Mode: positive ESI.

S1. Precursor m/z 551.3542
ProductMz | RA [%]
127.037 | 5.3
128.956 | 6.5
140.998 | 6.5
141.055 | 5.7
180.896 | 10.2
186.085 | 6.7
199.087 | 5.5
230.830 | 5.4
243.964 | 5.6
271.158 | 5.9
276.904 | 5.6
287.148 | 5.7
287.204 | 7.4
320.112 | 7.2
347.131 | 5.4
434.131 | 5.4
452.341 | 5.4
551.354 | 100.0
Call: Best ion formula, uncertain: C29H52NaO8+. Another ion of the same compound would help confirm this. It comes off at 7.4 min.

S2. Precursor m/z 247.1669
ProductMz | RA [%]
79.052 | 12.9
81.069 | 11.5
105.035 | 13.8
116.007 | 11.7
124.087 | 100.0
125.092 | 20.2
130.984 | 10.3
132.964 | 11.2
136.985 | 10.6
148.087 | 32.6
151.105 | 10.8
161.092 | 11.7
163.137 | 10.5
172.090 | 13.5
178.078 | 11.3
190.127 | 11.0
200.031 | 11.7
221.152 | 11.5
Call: Best ion formula, uncertain: C12H19N6+. A better scan would help confirm this. Some main peaks are unassigned, so the spectrum may be mixed. It comes off at 7.5 min.

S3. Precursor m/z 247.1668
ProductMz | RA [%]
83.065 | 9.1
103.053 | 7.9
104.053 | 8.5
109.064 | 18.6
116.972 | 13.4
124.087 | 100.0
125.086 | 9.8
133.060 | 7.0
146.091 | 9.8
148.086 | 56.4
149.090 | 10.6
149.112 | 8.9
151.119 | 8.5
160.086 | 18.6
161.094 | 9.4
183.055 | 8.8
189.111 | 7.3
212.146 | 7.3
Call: Best ion formula, uncertain: C12H19N6+. A better scan would help confirm this. Estimated probability 0.83. It comes off at 8.1 min.
Peak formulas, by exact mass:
- 103.053 C8H7+ loss of C4H12N6
- 109.064 C5H7N3+•
- 124.087 C6H10N3+ loss of C6H9N3
- 148.086 C8H10N3+ loss of C4H9N3

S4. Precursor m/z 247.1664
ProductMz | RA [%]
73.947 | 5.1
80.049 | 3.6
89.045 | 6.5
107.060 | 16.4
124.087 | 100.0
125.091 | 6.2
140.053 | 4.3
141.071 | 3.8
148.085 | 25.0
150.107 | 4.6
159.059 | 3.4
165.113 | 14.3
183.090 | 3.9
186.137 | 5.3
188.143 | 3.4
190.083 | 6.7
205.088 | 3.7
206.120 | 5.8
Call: The ion is C12H19N6+. A better scan would help confirm this. Estimated probability 0.92. It comes off at 9.2 min.
Peak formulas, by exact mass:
- 107.060 C6H7N2+ loss of C6H12N4
- 124.087 C6H10N3+ loss of C6H9N3
- 165.113 C8H13N4+ loss of C4H6N2

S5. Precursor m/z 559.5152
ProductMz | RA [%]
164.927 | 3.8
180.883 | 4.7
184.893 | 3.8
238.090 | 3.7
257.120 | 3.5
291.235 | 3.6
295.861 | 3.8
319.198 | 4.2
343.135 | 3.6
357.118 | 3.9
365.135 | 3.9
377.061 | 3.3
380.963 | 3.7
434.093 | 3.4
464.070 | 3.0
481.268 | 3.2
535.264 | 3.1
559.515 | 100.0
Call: Best ion formula, uncertain: C34H68N2NaO2+. Another ion of the same compound would help confirm this. It comes off at 9.4 min.

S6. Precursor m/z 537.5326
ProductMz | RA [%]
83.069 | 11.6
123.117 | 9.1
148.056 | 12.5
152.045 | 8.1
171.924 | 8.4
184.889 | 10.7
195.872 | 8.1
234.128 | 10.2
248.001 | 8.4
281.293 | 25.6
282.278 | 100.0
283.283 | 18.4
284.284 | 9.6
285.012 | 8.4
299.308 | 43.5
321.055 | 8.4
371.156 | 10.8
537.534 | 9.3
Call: Best ion formula, uncertain: C34H69N2O2+. A better scan would help confirm this. It comes off at 9.4 min.

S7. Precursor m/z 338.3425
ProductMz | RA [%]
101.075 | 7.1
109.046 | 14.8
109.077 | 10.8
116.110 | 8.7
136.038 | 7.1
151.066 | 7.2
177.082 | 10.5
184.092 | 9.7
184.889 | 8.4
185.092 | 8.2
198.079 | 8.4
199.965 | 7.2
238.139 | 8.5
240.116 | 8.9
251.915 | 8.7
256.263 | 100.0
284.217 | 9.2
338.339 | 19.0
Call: The ion is C22H44NO+. A better scan would help confirm this. Estimated probability 0.92. It comes off at 9.5 min.
Peak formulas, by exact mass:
- 256.263 C16H34NO+ loss of C6H10
- 338.339 C22H44NO+ precursor

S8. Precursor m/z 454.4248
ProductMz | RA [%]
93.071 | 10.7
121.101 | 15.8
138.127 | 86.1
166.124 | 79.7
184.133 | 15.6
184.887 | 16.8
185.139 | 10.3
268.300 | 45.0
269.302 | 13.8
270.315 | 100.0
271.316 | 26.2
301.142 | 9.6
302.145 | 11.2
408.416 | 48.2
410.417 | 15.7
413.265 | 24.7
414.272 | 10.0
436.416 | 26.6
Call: Tentatively 10-(octadecylamino)-10-oxodecanoic acid, CCCCCCCCCCCCCCCCCCNC(=O)CCCCCCCCC(=O)O or a related isomer (C28H55NO3, [M+H]+). Class: Fatty Acyls. Estimated probability 0.65. It comes off at 9.6 min.
Possible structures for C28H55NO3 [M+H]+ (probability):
- 10-(octadecylamino)-10-oxodecanoic acid, CCCCCCCCCCCCCCCCCCNC(=O)CCCCCCCCC(=O)O 0.65
- other 0.35
Peak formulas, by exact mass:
- 121.101 C9H13+
- 138.127 C9H16N+
- 166.124 C10H16NO+
- 184.133 C10H18NO2+
- 268.300 C18H38N+ loss of C10H18O3
- 270.315 C18H40N+ loss of C10H16O3
- 436.416 C28H54NO2+ loss of H2O

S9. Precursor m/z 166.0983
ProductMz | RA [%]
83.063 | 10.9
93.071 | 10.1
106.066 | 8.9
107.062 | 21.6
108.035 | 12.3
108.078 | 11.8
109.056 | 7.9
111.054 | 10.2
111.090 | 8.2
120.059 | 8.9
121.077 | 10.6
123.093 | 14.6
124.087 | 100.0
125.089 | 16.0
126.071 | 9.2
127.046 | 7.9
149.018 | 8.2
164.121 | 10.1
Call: Ion C8H12N3O+, likely [M+H]+ of C8H11N3O; structure open. A better scan would help confirm this. Estimated probability 0.81. It comes off at 9.6 min.
Peak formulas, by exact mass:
- 123.093 C7H11N2+ loss of HNCO
- 124.087 C6H10N3+ loss of C2H2O

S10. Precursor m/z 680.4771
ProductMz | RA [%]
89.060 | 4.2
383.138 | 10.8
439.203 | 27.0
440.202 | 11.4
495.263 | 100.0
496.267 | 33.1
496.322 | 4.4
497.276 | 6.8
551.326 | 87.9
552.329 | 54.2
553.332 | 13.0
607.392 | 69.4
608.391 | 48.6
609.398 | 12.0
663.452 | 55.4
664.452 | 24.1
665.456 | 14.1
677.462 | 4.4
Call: Best ion formula, uncertain: C42H67NO4P+. Estimated probability 0.86. It comes off at 9.7 min.
Peak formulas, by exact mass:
- 439.203 C26H32O4P+
- 495.263 C30H40O4P+ loss of C12H27N
- 551.326 C34H48O4P+ loss of C8H19N
- 607.392 C38H56O4P+ loss of C4H11N
- 663.452 C42H64O4P+ loss of NH3
- 664.452 C41H63NO4P+ loss of CH4

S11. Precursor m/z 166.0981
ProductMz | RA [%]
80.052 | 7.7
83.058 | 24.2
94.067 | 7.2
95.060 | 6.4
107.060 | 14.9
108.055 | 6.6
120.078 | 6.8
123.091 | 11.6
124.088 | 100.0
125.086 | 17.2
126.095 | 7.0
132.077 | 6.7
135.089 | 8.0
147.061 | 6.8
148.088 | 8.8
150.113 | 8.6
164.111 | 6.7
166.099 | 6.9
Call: Best ion formula, uncertain: C8H12N3O+. A better scan would help confirm this. Estimated probability 0.74. It comes off at 10.1 min.
Peak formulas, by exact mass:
- 95.060 C5H7N2+ loss of C3H5NO
- 107.060 C6H7N2+ loss of C2H5NO
- 108.055 C5H6N3+ loss of C3H6O
- 123.091 C7H11N2+ loss of HNCO
- 124.088 C6H10N3+ loss of C2H2O
- 166.099 C8H12N3O+ precursor

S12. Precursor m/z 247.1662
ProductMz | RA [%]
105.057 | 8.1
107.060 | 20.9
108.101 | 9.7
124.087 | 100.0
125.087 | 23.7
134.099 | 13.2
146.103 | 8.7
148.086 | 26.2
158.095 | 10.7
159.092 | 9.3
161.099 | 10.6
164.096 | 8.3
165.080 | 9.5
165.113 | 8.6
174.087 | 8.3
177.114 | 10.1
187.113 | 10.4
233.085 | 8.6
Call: Best ion formula, uncertain: C12H19N6+. Estimated probability 0.76. It comes off at 10.2 min.
Peak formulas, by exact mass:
- 107.060 C6H7N2+ loss of C6H12N4
- 124.087 C6H10N3+ loss of C6H9N3
- 148.086 C8H10N3+ loss of C4H9N3
- 159.092 C10H11N2+ loss of C2H8N4
- 165.113 C8H13N4+ loss of C4H6N2

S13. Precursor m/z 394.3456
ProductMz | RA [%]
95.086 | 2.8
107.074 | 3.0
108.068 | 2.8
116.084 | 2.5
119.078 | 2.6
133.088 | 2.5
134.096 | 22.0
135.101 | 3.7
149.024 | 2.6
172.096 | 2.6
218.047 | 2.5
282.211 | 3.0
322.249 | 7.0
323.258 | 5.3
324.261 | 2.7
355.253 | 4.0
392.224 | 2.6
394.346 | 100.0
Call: Tentatively DODPA, CC(C)(C)CC(C)(C)c1ccc(Nc2ccc(C(C)(C)CC(C)(C)C)cc2)cc1 or a related isomer (C28H43N, [M+H]+). It comes off at 10.3 min.

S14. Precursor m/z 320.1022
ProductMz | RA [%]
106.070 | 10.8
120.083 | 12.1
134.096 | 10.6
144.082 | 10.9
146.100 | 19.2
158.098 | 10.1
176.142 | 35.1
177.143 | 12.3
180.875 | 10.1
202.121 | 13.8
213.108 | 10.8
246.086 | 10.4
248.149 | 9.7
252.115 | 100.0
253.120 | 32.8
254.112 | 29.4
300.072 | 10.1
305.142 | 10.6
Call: Best ion formula, uncertain: C15H20ClNNaO3+. It comes off at 10.6 min.

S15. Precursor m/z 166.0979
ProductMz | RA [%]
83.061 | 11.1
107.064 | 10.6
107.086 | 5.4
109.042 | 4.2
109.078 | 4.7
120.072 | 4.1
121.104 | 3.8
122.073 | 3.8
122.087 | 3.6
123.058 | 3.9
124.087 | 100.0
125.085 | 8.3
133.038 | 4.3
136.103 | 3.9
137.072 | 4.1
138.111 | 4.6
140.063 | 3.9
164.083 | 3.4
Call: Ion C8H12N3O+, likely [M+H]+ of C8H11N3O; structure open. A better scan would help confirm this. Estimated probability 0.85. It comes off at 10.7 min.
Possible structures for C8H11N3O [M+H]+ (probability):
- N-(4,6-dimethylpyrimidin-2-yl)acetamide, CC(=O)Nc1nc(C)cc(C)n1 0.15
- other 0.85
Peak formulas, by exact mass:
- 83.061 C4H7N2+ loss of C4H5NO
- 124.087 C6H10N3+ loss of C2H2O
- 137.072 C7H9N2O+ loss of CH3N

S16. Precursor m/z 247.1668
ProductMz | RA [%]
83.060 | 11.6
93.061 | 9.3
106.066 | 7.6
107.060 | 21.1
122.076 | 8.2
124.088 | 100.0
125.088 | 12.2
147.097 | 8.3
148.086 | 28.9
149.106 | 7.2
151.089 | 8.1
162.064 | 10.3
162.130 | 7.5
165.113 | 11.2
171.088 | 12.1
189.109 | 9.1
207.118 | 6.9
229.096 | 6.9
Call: The ion is C12H19N6+. A better scan would help confirm this. Estimated probability 0.93. It comes off at 10.9 min.
Peak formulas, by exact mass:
- 83.060 C4H7N2+ loss of C8H12N4
- 107.060 C6H7N2+ loss of C6H12N4
- 124.088 C6H10N3+ loss of C6H9N3
- 148.086 C8H10N3+ loss of C4H9N3
- 162.064 C6H6N6+•
- 165.113 C8H13N4+ loss of C4H6N2

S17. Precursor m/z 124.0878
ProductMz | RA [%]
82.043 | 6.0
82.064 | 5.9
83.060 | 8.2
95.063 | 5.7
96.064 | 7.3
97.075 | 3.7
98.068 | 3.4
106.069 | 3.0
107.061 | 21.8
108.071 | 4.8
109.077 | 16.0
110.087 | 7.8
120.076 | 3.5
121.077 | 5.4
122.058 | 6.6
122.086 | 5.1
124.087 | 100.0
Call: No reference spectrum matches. Formula: undetermined. Precursor loses NH3 to 107.061. Low-mass fragments fit 107.061 C6H7N2+, 83.060 C4H7N2+. It comes off at 11.0 min.

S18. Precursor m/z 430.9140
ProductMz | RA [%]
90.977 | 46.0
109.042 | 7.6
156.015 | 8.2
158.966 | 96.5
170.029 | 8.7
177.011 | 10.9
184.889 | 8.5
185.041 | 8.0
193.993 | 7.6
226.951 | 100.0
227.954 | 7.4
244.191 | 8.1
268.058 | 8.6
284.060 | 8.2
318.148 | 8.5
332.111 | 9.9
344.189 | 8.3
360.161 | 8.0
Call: Likely inorganic or metal-containing ion. A better scan would help confirm this. Estimated probability 0.78. It comes off at 11.0 min.

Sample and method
Organism or sample type: Rattus norvegicus
MS platform: maXis
Sample metadata: blank injection
Study design: Fecal metabolomics of male F344 rats fed a control diet or a prebiotic Test diet, sampled at postnatal days 70 and 91. Some rats were exposed to inescapable tail shock stress before the second sampling. The study asks whether diet and stress change the fecal metabolome.
Sample: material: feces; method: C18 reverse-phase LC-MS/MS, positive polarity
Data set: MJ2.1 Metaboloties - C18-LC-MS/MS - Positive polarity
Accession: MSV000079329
